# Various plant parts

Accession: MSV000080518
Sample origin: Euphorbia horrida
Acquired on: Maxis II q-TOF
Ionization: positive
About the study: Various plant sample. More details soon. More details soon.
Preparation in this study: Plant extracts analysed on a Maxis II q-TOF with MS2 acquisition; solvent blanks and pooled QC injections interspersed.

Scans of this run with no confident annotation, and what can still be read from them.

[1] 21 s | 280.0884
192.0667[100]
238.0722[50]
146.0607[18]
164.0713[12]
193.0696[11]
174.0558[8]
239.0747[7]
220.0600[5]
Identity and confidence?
Reads as metal adduct ion.

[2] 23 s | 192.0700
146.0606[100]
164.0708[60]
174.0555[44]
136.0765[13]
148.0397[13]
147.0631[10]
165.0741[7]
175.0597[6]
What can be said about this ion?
Likely calcium adduct ion: CaC9H14NO+.

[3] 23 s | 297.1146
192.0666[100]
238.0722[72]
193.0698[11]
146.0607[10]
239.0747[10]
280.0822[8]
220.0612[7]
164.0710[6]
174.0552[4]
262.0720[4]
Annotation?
Reads as metal adduct ion.

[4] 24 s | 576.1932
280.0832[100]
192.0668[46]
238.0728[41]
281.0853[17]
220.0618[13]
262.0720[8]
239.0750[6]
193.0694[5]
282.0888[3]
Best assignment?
Tentative formulas, best first: C24H34NO15+ (97% of fragment height).

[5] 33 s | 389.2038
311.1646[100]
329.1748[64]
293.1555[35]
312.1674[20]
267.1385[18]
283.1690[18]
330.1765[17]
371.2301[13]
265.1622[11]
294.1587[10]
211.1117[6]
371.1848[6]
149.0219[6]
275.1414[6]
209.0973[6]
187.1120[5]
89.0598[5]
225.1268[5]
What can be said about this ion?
Reads as metal adduct ion.

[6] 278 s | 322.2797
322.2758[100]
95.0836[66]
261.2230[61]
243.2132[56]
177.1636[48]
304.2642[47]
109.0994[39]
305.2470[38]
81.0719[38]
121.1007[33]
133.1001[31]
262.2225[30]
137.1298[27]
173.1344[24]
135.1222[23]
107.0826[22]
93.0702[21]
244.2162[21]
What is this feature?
By mass alone: 93.0702 C7H9+.

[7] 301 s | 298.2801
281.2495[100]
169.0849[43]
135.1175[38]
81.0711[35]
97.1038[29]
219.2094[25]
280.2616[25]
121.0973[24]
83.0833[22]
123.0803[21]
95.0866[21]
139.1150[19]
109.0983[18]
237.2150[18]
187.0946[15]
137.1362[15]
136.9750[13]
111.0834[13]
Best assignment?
By mass alone: 95.0866 C7H11+, 81.0711 C6H9+.

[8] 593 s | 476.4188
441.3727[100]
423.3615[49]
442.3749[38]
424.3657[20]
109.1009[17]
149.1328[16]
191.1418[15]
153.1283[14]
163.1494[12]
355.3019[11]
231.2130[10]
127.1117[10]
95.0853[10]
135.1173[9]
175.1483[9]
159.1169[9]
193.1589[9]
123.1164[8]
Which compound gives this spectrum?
Tentative formulas, best first: C29H54N3O2+ (96% of fragment height). By mass alone: 163.1494 C12H19+, 135.1173 C10H15+.

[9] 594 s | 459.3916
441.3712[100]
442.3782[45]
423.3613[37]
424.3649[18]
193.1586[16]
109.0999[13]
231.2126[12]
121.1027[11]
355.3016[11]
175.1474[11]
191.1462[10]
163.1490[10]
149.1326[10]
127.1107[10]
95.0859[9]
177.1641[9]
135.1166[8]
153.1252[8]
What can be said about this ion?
By mass alone: 163.1490 C12H19+, 121.1027 C9H13+, 95.0859 C7H11+.

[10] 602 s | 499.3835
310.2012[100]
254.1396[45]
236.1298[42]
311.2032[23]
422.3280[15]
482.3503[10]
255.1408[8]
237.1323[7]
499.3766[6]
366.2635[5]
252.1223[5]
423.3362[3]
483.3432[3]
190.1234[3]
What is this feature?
Ion formula probably C32H51O4+. A better scan would help confirm this. Much of the strong signal is not assigned to this ion.

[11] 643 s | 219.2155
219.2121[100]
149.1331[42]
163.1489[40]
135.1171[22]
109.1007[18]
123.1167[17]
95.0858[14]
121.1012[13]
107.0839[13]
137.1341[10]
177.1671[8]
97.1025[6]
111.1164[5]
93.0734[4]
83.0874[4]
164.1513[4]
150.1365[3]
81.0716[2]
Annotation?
Losses from the precursor: C3H6 to 177.1671.

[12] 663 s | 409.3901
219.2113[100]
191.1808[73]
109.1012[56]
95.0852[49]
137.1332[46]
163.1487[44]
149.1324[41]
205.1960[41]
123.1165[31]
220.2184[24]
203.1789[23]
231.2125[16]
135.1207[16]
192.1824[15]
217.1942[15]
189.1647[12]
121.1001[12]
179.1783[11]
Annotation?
By mass alone: 163.1487 C12H19+, 137.1332 C10H17+.

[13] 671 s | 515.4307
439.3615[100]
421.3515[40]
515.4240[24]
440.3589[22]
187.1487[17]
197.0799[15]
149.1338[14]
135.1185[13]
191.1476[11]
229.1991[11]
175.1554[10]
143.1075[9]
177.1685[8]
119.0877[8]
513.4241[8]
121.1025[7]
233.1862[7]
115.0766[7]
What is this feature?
By mass alone: 121.1025 C9H13+.

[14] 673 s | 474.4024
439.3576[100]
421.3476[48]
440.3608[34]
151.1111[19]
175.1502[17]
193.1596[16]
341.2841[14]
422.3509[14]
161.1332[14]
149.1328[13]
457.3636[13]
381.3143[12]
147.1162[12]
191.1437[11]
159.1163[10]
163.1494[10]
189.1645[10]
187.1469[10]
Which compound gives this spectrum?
By mass alone: 163.1494 C12H19+.

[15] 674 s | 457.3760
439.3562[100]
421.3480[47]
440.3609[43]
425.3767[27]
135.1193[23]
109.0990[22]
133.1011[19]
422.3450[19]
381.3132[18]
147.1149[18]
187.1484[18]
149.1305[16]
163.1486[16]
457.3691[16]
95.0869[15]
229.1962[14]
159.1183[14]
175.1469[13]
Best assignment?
By mass alone: 163.1486 C12H19+, 95.0869 C7H11+.

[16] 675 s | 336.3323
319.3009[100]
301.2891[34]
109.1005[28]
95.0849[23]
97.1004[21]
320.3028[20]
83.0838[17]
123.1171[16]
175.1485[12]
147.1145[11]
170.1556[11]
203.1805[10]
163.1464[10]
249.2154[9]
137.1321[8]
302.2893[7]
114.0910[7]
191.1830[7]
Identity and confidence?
By mass alone: 123.1171 C9H15+, 97.1004 C7H13+, 83.0838 C6H11+.

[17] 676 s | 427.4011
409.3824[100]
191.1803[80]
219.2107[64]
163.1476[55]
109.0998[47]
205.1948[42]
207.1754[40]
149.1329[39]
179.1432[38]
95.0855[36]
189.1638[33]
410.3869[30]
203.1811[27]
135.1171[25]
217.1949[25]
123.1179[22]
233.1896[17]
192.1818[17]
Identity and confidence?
By mass alone: 135.1171 C10H15+, 123.1179 C9H15+.

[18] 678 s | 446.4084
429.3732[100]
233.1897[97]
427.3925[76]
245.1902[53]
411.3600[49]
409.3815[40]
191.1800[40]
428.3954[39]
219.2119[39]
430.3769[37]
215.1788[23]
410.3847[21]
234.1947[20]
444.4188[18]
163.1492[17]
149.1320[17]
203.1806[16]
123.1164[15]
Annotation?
Tentative formulas, best first: C28H52N3O+ (87% of fragment height). Losses from the precursor: H2O to 428.3954, 2 H2O to 410.3847. By mass alone: 163.1492 C12H19+.

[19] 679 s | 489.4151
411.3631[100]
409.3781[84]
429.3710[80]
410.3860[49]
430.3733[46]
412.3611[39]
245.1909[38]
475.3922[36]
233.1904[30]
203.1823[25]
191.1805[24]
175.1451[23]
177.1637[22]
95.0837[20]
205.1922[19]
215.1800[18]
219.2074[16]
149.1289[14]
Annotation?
Tentative formulas, best first: C29H53N4O2+ (90% of fragment height).

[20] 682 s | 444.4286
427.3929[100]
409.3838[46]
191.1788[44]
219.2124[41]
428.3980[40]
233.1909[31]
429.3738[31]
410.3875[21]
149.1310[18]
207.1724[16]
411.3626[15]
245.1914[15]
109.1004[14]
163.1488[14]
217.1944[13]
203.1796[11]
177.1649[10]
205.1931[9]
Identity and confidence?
By mass alone: 163.1488 C12H19+.

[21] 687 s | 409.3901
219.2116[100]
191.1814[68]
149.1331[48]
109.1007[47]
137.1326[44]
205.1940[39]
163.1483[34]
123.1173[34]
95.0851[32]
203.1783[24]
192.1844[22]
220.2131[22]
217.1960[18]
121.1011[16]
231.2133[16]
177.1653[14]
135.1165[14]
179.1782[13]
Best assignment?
By mass alone: 123.1173 C9H15+.

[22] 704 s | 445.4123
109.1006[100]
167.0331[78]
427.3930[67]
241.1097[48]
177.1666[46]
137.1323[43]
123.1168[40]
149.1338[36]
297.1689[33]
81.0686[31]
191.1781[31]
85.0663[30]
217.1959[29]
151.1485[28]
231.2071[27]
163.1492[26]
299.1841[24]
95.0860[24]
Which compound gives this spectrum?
By mass alone: 163.1492 C12H19+, 151.1485 C11H19+, 95.0860 C7H11+, 85.0663 C5H9O+.

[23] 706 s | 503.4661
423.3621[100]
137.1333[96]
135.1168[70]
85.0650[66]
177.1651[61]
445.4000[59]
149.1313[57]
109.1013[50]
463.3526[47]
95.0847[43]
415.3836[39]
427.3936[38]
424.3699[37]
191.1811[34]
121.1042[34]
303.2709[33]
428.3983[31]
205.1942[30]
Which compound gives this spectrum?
By mass alone: 137.1333 C10H17+.

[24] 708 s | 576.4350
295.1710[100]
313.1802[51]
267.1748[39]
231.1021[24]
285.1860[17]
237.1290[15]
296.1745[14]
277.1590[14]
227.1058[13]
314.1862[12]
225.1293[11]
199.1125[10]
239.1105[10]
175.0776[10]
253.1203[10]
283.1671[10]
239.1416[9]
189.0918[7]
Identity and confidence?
Tentative formulas, best first: C33H58N3O5+ (92% of fragment height).

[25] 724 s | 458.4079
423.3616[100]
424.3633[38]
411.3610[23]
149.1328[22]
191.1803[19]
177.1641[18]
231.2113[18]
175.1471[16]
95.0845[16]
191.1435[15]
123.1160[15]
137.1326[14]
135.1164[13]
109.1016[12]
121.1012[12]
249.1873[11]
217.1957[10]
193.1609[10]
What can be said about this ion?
Tentative formulas, best first: C29H52N3O+ (89% of fragment height). By mass alone: 109.1016 C8H13+.
